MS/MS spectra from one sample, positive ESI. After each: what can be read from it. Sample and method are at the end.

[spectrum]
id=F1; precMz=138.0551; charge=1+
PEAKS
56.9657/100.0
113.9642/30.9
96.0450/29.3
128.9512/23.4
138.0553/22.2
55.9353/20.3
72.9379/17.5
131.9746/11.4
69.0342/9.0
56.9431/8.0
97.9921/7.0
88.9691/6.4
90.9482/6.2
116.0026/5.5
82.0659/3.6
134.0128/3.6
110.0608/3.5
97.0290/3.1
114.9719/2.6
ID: Ion formula probably C7H8NO2+. Much of the strong signal is not assigned to this ion. Retention 126 s.

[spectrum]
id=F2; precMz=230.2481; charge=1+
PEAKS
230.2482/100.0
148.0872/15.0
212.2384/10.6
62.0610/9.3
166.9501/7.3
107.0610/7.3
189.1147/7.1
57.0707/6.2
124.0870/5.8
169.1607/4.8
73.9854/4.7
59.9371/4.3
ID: Likely formula C14H31NO ([M+H]+, ion C14H32NO+). Retention 140 s.

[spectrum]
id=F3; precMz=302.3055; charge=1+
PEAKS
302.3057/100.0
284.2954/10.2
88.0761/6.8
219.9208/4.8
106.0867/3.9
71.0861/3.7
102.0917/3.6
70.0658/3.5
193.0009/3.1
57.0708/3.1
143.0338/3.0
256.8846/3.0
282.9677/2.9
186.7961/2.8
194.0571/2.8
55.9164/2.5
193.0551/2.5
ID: Ion formula C18H40NO2+; adduct and structure open. Retention 146 s.
Peaks:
- 302.3057 precursor
- 284.2954 C18H38NO+ (H2O lost)
- 106.0867 C4H12NO2+
- 102.0917 C5H12NO+
- 88.0761 C4H10NO+
- 71.0861 C5H11+
- 70.0658 C4H8N+
- 57.0708 C4H9+
Ranked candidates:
- stearic acid, CCCCCCCCCCCCCCCCCC(=O)O as [M+NH4]+: 30%
- 2,2'-(Tetradecylimino)diethanol, CCCCCCCCCCCCCCN(CCO)CCO as [M+H]+: 18%
- none of these: 52%

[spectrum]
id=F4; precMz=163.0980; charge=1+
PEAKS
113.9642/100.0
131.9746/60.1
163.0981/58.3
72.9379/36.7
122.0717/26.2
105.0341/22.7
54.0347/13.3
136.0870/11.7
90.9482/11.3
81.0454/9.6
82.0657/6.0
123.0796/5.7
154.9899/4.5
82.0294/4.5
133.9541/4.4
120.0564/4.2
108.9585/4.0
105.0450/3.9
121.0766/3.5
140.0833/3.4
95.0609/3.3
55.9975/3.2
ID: Ion formula C8H11N4+; adduct and structure open. This scan alone may not settle the call. Much of the strong signal is not assigned to this ion. Retention 162 s.

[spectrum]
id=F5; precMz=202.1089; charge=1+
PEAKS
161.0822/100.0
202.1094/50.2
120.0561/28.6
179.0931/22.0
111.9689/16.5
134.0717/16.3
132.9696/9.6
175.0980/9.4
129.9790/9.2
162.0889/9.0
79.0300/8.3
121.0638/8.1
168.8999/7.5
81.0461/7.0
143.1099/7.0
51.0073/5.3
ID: Ion formula C10H12N5+; adduct and structure open. This scan alone may not settle the call. Retention 168 s.
Peaks:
- 202.1094 precursor
- 175.0980 C9H11N4+ (HCN lost)
- 161.0822 C8H9N4+ (C2H3N lost)
- 134.0717 C7H8N3+ (C3H4N2 lost)
- 120.0561 C6H6N3+ (C4H6N2 lost)
- 81.0461 C4H5N2+
- 79.0300 C4H3N2+

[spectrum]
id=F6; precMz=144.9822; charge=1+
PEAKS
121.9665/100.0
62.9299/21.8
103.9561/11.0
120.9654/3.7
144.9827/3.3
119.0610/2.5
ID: Reads as inorganic or metal-containing ion. Retention 227 s.

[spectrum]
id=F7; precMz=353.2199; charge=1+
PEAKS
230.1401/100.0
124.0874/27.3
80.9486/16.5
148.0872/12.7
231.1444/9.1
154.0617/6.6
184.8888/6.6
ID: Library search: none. No confident formula. Small ions: 154.0617 C6H8N3O2+, 148.0872 C8H10N3+, 124.0874 C6H10N3+. Retention 357 s.

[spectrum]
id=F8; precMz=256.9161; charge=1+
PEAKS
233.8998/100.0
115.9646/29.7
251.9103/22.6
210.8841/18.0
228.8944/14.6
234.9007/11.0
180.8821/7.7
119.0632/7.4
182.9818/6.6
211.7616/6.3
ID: Reads as inorganic or metal-containing ion. Retention 359 s.

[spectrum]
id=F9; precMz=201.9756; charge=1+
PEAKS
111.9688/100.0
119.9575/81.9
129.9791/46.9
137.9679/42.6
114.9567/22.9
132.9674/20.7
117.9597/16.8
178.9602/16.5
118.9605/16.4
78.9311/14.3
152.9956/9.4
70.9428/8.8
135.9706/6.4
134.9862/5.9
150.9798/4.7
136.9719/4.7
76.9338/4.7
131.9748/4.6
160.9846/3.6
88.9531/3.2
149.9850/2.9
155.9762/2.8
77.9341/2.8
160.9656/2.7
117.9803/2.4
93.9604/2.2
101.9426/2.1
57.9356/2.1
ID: Reads as inorganic or metal-containing ion. Retention 359 s.

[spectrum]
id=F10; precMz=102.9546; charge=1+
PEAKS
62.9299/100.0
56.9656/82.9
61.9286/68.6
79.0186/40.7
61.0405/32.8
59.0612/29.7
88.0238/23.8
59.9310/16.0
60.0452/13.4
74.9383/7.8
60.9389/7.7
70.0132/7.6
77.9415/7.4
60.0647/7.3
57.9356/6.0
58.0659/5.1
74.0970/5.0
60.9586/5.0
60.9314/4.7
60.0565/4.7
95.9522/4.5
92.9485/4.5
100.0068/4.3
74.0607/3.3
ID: Reads as inorganic or metal-containing ion. Retention 361 s.

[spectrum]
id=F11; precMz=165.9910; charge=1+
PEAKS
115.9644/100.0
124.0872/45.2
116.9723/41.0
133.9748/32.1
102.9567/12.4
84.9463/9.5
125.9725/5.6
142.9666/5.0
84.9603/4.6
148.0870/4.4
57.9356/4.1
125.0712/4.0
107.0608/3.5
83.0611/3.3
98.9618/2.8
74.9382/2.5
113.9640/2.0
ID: Reads as inorganic or metal-containing ion. Retention 361 s.

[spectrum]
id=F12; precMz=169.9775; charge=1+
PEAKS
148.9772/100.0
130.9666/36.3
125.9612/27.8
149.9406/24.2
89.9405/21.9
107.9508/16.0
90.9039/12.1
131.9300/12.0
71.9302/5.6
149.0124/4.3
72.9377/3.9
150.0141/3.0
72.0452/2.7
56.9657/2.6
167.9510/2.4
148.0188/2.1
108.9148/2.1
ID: Reads as inorganic or metal-containing ion. Retention 588 s.

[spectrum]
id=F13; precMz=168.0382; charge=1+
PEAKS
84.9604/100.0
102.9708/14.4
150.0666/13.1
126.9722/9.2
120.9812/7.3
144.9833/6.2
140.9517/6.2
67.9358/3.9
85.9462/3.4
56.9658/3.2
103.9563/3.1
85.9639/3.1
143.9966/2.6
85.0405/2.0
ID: Reads as inorganic or metal-containing ion. Retention 592 s.

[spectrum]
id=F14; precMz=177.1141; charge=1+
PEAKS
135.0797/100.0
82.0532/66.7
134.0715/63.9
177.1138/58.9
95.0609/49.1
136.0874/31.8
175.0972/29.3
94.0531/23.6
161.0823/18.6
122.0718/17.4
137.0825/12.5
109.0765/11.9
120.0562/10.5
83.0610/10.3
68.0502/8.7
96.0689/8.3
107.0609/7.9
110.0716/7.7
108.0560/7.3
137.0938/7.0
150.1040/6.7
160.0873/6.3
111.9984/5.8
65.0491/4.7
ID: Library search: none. Ranked ion formulas (unconfirmed): C9H13N4+, score 0.82. Under C9H13N4+: peaks explained: 161.0823 C8H9N4+, 160.0873 C9H10N3+, 150.1040 C8H12N3+, 136.0874 C7H10N3+, 134.0715 C7H8N3+, 122.0718 C6H8N3+, 120.0562 C6H6N3+, 110.0716 C5H8N3+, 109.0765 C6H9N2+, 108.0560 C5H6N3+, 107.0609 C6H7N2+, 95.0609 C5H7N2+, 83.0610 C4H7N2+, 68.0502 C4H6N+. Retention 657 s.

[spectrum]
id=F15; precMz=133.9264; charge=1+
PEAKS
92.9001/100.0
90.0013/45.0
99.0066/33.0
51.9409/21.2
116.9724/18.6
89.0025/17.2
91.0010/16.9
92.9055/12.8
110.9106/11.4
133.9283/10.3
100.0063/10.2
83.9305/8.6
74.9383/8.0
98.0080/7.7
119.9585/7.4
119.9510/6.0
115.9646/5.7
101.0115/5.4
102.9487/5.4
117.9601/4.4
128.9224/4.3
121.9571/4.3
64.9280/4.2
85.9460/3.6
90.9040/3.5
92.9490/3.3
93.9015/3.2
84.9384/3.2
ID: Reads as inorganic or metal-containing ion. Retention 844 s.

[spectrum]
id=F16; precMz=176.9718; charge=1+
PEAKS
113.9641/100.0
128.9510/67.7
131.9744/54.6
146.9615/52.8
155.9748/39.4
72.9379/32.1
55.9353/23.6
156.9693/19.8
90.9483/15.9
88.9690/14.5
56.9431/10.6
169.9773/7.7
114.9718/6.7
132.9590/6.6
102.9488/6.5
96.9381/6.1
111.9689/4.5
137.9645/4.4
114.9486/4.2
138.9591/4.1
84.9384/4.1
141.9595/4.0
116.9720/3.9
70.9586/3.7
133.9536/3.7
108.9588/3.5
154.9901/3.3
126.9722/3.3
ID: Reads as inorganic or metal-containing ion. Retention 855 s.

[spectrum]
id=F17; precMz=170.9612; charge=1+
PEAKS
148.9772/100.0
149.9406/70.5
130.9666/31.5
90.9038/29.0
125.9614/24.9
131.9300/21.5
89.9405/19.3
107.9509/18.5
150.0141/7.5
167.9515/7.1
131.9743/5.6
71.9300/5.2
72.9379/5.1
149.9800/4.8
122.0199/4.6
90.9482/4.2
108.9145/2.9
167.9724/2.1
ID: Reads as inorganic or metal-containing ion. Retention 910 s.

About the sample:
Acquired on: Q Exactive
Study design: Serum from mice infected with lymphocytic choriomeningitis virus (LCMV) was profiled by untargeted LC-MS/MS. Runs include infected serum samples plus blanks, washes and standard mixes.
Run type: blank
Method: C18 RP UHPLC, Q Exactive, positive mode
Title: Lab Serum Samples 11122019
Accession: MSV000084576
